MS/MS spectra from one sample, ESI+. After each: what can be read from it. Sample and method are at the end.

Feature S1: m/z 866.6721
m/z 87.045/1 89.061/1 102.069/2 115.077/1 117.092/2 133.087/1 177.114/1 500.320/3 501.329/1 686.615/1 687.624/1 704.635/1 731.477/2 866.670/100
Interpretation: Tentative composition C48H93NNaO10+. A better scan would help confirm this. Retention time: 440 s.

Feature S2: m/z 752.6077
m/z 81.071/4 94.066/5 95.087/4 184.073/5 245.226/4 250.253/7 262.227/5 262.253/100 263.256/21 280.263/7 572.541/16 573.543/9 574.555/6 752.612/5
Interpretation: A weak lead: HexCer 38:3;O2, C44H81NO8, [M+H]+. Retention time: 444 s.
Assigned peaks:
- 752.612 C44H82NO8+ (precursor)
- 574.555 C38H72NO2+
- 573.543 C42H69+
- 572.541 C38H70NO2+
- 280.263 C18H34NO+
- 262.253 C18H32N+
- 250.253 C17H32N+
- 245.226 C18H29+
- 94.066 C6H8N+
- 81.071 C6H9+

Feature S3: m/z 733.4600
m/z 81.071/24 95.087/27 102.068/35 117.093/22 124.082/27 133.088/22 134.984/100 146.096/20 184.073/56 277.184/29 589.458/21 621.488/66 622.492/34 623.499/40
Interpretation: No confident formula. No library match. Retention time: 446 s.

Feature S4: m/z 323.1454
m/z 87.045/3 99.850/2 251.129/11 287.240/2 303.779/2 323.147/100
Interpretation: Tentative composition C15H24NaO6+. A better scan would help confirm this. Retention time: 446 s.
Assigned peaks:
- 323.147 C15H24NaO6+ (precursor)
- 251.129 C14H19O4+ (loss of CH5NaO2)

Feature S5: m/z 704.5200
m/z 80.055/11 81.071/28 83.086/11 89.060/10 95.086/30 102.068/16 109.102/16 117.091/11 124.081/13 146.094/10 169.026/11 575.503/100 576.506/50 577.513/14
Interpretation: C38H75NO8P+; most likely C38H71O8P as [M+NH4]+. No structure assigned. Class: Glycerophospholipids. Retention time: 448 s.
Candidates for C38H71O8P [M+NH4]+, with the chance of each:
- CCCCCC=CCC=CCCCCCCCC(=O)OC(COC(=O)CCCCCCCCCCCCCCC)COP(=O)(O)OC: 0.30
- CCCCCC=CCC=CCCCCCCCC(=O)OCC(COP(=O)(O)OC)OC(=O)CCCCCCCCCCCCCCC (in silico): 0.04
- none of these: 0.66
Assigned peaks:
- 575.503 C37H67O4+
- 169.026 C4H10O5P+
- 117.091 C6H13O2+
- 109.102 C8H13+
- 95.086 C7H11+
- 83.086 C6H11+
- 81.071 C6H9+

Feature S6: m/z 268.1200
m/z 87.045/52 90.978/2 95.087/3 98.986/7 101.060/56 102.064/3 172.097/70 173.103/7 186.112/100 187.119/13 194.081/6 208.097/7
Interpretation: Small ions: 101.060 C5H9O2+, 87.045 C4H7O2+. No confident formula. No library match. Retention time: 450 s.

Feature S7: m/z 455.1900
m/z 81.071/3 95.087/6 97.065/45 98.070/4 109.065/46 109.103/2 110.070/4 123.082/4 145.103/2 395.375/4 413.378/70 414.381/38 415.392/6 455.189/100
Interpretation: Tentative composition C20H32NaO10+. Another ion of the same compound would help confirm this. Retention time: 456 s.

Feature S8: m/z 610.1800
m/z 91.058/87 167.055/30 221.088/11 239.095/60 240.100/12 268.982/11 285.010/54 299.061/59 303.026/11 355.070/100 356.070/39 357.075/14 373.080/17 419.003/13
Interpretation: Likely siloxane background ion. Retention time: 459 s.

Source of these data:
Species: Zea mays
MS platform: Q-Exactive
Health: healthy
Method: Q-Exactive LC-MS/MS
Dataset: 3D-Maize I
